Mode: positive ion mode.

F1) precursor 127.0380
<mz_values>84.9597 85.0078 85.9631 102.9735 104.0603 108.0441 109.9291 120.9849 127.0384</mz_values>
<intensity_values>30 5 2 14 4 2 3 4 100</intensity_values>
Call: Reads as inorganic or metal-containing ion. Confidence 0.80. Eluted at 0.6 min.

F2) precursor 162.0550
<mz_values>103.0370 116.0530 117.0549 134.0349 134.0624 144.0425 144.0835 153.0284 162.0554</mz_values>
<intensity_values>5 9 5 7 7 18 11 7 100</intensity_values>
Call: The ion is C9H8NO2+. Possibly formed in the source. Eluted at 1.5 min.

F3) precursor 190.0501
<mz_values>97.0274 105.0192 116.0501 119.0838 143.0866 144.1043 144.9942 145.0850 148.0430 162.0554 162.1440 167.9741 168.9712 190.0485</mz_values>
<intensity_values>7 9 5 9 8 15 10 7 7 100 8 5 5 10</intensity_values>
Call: Ion C10H8NO3+, likely [M+H]+ of C10H7NO3; structure open. Confidence 0.88. Eluted at 1.6 min.
Possible structures for C10H7NO3 [M+H]+ (probability): Kynurenic acid, O=C(O)c1cc(=O)c2ccccc2[nH]1 0.34; something else 0.66
Fragment ions: 116.0501 = C8H6N+; 162.0554 = C9H8NO2+; 190.0485 = C10H8NO3+ (precursor)

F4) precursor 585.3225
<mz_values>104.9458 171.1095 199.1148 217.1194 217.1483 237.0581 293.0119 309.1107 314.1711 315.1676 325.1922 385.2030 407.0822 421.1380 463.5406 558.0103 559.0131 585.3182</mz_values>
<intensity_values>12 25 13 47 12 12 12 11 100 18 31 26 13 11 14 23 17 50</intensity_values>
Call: Ion C26H45N6O9+, likely [M+H]+ of C26H44N6O9; structure open. This scan alone may not settle the call. Confidence 0.87. Eluted at 1.9 min.
Possible structures for C26H44N6O9 [M+H]+ (probability): CC(N)C(=O)NC(C(=O)NC(C(=O)N1CCCC1C(=O)N1CCCC1C(=O)NC(C(=O)O)C(C)O)C(C)O)C(C)C (in silico) 0.12; something else 0.88
Fragment ions: 314.1711 = C14H24N3O5+; 385.2030 = C12H29N6O8+; 585.3182 = C26H45N6O9+ (precursor)

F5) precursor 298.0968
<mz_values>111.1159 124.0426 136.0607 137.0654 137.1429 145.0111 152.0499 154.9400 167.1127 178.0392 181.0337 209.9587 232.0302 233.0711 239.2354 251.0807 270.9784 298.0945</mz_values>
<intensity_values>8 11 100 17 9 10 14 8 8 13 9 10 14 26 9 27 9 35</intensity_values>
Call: The ion is C11H16N5O3S+. This scan alone may not settle the call. Eluted at 1.0 min.

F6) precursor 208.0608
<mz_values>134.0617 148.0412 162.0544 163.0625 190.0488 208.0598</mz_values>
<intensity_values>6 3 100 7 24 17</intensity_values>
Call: Ion C10H10NO4+, likely [M+H]+ of C10H9NO4; structure open. This scan alone may not settle the call. Confidence 0.88. Eluted at 1.5 min.
Fragment ions: 162.0544 = C9H8NO2+; 208.0598 = C10H10NO4+ (precursor)

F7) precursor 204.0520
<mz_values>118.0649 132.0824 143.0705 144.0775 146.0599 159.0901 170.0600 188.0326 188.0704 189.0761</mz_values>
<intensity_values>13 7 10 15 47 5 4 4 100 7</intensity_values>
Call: Likely calcium adduct ion: CaC6H14NO4+. Confidence 0.66. Eluted at 1.1 min.

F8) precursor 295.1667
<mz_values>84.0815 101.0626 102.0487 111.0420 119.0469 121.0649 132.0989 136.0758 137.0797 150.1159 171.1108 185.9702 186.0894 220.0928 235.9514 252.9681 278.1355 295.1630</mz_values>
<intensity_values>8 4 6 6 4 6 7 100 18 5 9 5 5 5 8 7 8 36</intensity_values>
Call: By mass alone: 136.0758 C8H10NO+, 121.0649 C8H9O+. Possible markers: 136.0758 (tyrosine immonium). Eluted at 1.9 min.

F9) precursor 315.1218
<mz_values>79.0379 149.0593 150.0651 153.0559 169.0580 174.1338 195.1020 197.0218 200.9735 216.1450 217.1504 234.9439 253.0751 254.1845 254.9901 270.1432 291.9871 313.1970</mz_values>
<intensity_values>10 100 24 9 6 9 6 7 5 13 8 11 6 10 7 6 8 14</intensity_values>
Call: Ion C18H19O5+, likely [M+H]+ of C18H18O5; structure open. This scan alone may not settle the call. Confidence 0.90. Eluted at 0.7 min.
Possible structures for C18H18O5 [M+H]+ (probability): Diethylene glycol dibenzoate, O=C(OCCOCCOC(=O)c1ccccc1)c1ccccc1 0.40; something else 0.60
Fragment ions: 149.0593 = C9H9O2+; 195.1020 = C11H15O3+

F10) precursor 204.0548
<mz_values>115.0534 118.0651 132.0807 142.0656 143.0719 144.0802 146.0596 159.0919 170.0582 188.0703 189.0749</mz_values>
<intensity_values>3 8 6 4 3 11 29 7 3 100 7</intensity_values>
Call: No confident match or formula. Eluted at 1.0 min.

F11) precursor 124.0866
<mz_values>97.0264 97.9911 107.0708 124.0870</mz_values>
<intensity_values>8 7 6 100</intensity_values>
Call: Best ion formula, uncertain: C6H10N3+. This scan alone may not settle the call. Eluted at 1.1 min.

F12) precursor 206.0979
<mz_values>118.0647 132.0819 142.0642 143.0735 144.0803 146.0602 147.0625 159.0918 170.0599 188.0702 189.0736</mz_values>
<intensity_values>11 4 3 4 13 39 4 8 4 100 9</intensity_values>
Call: By mass alone: 144.0803 C10H10N+, 118.0647 C8H8N+. Eluted at 1.0 min.

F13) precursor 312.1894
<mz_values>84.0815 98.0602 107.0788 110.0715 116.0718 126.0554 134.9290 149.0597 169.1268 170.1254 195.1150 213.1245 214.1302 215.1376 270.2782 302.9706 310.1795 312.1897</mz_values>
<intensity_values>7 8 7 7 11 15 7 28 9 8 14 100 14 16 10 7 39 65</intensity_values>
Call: By mass alone: 110.0715 C5H8N3+, 98.0602 C5H8NO+. Eluted at 0.7 min.

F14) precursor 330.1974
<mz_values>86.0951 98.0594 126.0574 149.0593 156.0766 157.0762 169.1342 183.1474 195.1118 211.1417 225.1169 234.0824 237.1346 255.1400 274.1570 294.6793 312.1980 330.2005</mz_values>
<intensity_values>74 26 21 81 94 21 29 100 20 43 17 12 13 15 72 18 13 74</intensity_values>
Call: By mass alone: 169.1342 C9H17N2O+, 157.0762 C10H9N2+, 156.0766 C6H10N3O2+. Eluted at 1.9 min.

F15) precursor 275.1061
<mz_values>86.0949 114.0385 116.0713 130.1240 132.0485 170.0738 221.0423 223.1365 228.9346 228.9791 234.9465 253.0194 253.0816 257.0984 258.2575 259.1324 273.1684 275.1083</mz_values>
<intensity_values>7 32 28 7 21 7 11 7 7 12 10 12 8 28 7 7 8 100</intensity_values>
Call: By mass alone: 116.0713 C5H10NO2+. Eluted at 0.8 min.

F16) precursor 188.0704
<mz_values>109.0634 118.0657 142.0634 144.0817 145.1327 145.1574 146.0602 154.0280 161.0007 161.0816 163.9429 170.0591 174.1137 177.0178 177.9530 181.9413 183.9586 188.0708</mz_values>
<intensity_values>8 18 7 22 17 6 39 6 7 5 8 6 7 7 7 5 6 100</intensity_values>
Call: The ion is C11H10NO2+. Eluted at 0.9 min.

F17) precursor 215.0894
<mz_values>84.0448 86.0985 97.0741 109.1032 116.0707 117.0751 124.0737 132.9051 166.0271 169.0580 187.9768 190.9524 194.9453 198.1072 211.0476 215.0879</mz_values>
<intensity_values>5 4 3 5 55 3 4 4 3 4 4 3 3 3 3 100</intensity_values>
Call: By mass alone: 84.0448 C4H6NO+. Eluted at 0.6 min.

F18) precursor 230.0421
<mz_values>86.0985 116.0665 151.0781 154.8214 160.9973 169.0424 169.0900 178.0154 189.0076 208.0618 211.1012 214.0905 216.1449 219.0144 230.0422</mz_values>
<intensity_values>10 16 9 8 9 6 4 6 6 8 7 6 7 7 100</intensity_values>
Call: The ion is C10H9NNaO4+. This ion alone may not settle the call. Eluted at 1.5 min.

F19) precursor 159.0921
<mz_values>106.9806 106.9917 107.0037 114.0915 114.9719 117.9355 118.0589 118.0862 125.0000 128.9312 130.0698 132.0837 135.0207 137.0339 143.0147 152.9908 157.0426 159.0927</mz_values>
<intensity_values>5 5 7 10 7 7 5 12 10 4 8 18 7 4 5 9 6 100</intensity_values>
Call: The ion is C10H11N2+. This scan alone may not settle the call. Eluted at 1.0 min.

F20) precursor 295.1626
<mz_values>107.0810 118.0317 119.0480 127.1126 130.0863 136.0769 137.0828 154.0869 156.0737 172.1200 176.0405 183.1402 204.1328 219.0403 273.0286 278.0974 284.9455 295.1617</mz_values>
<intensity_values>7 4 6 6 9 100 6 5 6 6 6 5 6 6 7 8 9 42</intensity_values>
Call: By mass alone: 130.0863 C6H12NO2+, 107.0810 C3H11N2O2+. Eluted at 1.9 min.

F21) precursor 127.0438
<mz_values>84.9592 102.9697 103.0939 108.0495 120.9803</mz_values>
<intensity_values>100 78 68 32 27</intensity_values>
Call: Reads as inorganic or metal-containing ion. This scan alone may not settle the call. Confidence 0.74. Eluted at 1.8 min.

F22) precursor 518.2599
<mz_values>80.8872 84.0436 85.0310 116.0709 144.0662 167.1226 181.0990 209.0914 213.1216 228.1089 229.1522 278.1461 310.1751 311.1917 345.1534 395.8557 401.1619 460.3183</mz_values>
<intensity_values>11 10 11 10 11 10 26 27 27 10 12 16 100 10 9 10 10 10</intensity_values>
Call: Ion C25H36N5O7+, likely [M+H]+ of C25H35N5O7; structure open. This scan alone may not settle the call. Confidence 0.85. Eluted at 2.1 min.
Possible structures for C25H35N5O7 [M+H]+ (probability): O=C1CCC(C(=O)N2CCCC2C(=O)N2CCCC2C(=O)N2CCCC2C(=O)N2CCCC2C(=O)O)N1 (in silico) 0.15; something else 0.85
Fragment ions: 84.0436 = C4H6NO+; 116.0709 = C5H10NO2+; 144.0662 = C6H10NO3+; 209.0914 = C10H13N2O3+; 213.1216 = C8H15N5O2+•; 278.1461 = C9H20N5O5+; 310.1751 = C15H24N3O4+; 311.1917 = C11H27N4O6+; 401.1619 = C23H21N4O3+

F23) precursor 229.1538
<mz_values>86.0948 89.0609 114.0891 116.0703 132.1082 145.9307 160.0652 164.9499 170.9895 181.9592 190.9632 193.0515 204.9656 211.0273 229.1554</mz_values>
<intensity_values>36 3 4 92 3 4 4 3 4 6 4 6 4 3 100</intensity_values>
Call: Ion C11H21N2O3+, likely [M+H]+ of C11H20N2O3; structure open. This scan alone may not settle the call. Confidence 0.91. Eluted at 0.9 min.
Possible structures for C11H20N2O3 [M+H]+ (probability): H-Ile-Pro-OH, CCC(C)C(N)C(=O)N1CCCC1C(=O)O 0.17; Leucylproline, CC(C)CC(N)C(=O)N1CCCC1C(=O)O 0.13; something else 0.70
Fragment ions: 116.0703 = C5H10NO2+; 229.1554 = C11H21N2O3+ (precursor)

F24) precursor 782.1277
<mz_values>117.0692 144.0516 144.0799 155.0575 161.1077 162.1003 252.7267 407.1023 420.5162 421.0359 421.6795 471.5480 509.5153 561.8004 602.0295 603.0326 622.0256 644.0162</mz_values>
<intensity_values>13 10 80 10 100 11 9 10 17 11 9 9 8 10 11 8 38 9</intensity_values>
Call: By mass alone: 161.1077 C10H13N2+. Eluted at 1.3 min.

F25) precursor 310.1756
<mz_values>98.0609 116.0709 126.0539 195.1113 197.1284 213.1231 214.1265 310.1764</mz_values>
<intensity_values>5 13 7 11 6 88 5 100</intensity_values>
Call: Ion C15H24N3O4+, likely [M+H]+ of C15H23N3O4; structure open. This scan alone may not settle the call. Confidence 0.75. Eluted at 0.6 min.
Possible structures for C15H23N3O4 [M+H]+ (probability): Pro-Pro-Pro, O=C(O)C1CCCN1C(=O)C1CCCN1C(=O)C1CCCN1 0.16; something else 0.84
Fragment ions: 98.0609 = C5H8NO+; 116.0709 = C5H10NO2+; 197.1284 = C10H17N2O2+; 213.1231 = C10H17N2O3+; 310.1764 = C15H24N3O4+ (precursor)

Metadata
Source: Homo sapiens
MS platform: impact
Study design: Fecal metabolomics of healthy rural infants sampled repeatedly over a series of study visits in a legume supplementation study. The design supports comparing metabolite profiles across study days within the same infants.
Material: feces
Time: day 0
Extract: ethanol-water (9:1)
Method: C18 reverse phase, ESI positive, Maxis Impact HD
Clinical group: healthy
Dataset: Malawi Legume Study
Accession: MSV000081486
